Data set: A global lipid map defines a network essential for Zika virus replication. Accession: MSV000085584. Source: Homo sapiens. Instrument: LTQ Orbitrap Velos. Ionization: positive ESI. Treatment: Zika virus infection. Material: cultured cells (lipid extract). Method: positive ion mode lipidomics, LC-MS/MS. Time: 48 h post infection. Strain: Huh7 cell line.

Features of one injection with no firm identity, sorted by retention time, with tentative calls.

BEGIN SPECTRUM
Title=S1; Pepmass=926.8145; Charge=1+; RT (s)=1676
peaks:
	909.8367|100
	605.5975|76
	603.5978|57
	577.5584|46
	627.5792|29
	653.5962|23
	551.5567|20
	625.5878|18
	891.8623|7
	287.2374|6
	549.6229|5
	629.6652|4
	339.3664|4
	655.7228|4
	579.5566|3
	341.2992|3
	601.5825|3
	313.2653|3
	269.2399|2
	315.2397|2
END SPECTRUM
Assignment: Ion formula probably C59H108NO6+.

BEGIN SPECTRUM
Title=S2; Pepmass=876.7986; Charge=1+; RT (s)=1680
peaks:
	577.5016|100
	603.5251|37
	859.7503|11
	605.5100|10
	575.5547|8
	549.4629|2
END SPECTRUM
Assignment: Ion formula probably C55H106NO6+.

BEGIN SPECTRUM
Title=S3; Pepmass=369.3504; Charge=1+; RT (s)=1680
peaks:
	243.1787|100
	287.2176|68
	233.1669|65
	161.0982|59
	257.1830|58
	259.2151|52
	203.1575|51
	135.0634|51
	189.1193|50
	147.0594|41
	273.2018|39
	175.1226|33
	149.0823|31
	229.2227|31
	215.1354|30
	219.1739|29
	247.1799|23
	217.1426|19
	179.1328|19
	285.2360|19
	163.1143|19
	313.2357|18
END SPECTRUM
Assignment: The ion is C27H45+. This scan alone may not settle the call. Much of the strong signal is not assigned to this ion.

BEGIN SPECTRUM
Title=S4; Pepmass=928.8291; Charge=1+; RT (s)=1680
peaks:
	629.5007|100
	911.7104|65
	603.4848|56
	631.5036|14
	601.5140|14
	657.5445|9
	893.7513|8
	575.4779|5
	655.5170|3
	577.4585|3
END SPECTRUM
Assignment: Ion formula probably C59H110NO6+. Confidence 0.80.

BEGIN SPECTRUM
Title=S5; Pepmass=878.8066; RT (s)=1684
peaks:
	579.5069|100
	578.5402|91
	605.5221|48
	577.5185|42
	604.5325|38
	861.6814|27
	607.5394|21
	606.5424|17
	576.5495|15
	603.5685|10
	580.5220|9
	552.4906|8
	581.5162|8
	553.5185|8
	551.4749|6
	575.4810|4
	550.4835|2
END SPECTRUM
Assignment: The ion is C55H106NO6+. The selected precursor is its M+2 isotope peak.

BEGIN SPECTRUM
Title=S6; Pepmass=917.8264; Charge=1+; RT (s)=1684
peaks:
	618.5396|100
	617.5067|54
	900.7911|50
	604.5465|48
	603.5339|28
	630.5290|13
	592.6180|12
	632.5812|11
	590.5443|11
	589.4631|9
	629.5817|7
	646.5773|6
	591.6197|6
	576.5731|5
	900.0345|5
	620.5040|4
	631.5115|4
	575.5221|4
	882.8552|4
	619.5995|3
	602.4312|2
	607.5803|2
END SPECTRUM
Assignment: The ion is C57H109N2O6+. Another ion of the same compound would help confirm this.

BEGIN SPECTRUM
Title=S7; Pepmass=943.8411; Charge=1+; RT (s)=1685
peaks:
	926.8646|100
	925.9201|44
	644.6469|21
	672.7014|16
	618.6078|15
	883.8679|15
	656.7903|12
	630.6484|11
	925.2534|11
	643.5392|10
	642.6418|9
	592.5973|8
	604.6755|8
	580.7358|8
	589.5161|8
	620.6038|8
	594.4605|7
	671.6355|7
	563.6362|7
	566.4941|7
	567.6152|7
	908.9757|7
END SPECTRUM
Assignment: Ion formula probably C59H111N2O6+. Another ion of the same compound would help confirm this. Much of the strong signal is not assigned to this ion.

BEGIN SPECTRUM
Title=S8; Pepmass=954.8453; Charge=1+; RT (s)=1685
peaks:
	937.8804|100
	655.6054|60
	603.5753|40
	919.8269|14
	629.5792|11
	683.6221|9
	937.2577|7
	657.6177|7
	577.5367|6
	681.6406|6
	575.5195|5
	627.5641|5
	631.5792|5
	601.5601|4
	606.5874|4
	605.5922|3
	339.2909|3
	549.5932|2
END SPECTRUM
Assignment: The ion is C61H112NO6+.

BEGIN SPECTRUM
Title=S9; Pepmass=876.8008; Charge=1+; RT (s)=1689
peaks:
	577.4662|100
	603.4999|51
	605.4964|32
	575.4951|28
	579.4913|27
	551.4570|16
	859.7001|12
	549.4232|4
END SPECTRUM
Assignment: The ion is C55H106NO6+.

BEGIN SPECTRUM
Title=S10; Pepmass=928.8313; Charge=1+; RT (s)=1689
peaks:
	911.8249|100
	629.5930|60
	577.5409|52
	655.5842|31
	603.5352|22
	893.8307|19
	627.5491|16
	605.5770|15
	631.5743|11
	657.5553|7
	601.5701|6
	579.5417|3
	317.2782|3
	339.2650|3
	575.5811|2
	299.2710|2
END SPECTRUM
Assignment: The ion is C59H110NO6+.

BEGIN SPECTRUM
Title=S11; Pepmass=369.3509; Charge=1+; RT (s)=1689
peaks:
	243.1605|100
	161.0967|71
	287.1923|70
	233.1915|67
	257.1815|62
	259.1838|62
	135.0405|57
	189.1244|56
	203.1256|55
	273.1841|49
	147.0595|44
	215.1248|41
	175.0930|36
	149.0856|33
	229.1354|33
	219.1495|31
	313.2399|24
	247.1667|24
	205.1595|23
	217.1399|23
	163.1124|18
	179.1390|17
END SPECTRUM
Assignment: The ion is C27H45+. This scan alone may not settle the call. Much of the strong signal is not assigned to this ion.

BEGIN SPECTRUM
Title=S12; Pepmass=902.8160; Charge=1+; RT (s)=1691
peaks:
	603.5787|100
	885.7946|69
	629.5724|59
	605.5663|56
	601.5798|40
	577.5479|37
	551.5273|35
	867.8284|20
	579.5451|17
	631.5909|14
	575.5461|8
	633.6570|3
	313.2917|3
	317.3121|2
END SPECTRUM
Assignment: The ion is C57H108NO6+.

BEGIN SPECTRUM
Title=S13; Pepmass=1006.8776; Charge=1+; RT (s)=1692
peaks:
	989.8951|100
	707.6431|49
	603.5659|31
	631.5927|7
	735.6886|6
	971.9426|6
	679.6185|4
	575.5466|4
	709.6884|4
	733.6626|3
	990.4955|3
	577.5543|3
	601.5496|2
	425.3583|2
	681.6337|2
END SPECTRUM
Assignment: Ion formula probably C65H116NO6+. This scan alone may not settle the call. Much of the strong signal is not assigned to this ion.

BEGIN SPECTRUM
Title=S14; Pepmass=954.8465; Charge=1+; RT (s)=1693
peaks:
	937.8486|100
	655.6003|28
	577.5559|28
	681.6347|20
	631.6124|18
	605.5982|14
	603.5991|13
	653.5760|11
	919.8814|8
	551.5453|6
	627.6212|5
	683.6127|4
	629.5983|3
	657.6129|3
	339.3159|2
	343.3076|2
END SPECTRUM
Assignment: Ion formula probably C61H112NO6+. This scan alone may not settle the call. Confidence 0.83.

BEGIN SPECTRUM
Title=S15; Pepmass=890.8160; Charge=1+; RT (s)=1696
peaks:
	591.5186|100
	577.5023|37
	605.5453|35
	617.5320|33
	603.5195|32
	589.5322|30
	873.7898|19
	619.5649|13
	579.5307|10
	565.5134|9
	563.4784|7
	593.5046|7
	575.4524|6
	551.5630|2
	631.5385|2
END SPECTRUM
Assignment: The ion is C56H108NO6+. This scan alone may not settle the call.

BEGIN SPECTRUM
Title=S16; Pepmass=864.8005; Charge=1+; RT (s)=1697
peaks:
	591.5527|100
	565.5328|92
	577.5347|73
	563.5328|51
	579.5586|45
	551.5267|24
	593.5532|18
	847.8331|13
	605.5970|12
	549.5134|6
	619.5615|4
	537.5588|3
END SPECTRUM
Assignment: The ion is C54H106NO6+. This scan alone may not settle the call.

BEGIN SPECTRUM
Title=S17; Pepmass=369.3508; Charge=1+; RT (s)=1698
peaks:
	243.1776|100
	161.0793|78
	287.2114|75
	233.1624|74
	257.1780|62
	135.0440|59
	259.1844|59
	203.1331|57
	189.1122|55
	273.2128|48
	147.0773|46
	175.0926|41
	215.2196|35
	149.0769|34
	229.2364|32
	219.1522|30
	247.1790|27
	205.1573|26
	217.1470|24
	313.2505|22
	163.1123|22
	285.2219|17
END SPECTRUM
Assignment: The ion is C27H45+. This scan alone may not settle the call. Much of the strong signal is not assigned to this ion.

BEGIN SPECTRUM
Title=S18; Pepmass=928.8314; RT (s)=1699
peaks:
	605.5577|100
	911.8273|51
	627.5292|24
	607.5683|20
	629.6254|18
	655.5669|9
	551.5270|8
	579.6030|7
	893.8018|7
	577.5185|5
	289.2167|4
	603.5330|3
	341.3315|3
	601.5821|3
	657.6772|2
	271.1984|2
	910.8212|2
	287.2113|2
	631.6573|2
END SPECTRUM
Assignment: The ion is C59H110NO6+.

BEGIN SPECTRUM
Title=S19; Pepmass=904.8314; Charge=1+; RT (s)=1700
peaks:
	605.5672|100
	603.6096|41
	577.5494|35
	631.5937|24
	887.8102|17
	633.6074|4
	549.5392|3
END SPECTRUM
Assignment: Ion formula probably C57H110NO6+. This scan alone may not settle the call.

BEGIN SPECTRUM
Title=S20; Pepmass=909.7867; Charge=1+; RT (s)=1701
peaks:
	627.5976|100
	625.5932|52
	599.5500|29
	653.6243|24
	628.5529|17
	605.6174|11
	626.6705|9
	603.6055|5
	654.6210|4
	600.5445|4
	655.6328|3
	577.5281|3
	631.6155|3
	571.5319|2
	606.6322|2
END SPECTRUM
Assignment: The ion is C57H106NaO6+. This scan alone may not settle the call.

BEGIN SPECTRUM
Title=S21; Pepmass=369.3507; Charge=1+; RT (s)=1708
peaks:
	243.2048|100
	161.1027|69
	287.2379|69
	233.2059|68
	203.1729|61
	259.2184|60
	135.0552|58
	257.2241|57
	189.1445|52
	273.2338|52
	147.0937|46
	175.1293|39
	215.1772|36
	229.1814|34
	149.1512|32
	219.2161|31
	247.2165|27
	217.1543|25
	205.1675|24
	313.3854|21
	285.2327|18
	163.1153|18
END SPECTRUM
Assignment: The ion is C27H45+. This scan alone may not settle the call. Much of the strong signal is not assigned to this ion.

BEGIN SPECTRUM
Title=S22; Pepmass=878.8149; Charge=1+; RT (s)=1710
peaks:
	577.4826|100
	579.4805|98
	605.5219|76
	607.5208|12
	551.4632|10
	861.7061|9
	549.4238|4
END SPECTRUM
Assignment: Ion formula probably C55H108NO6+. Much of the strong signal is not assigned to this ion.
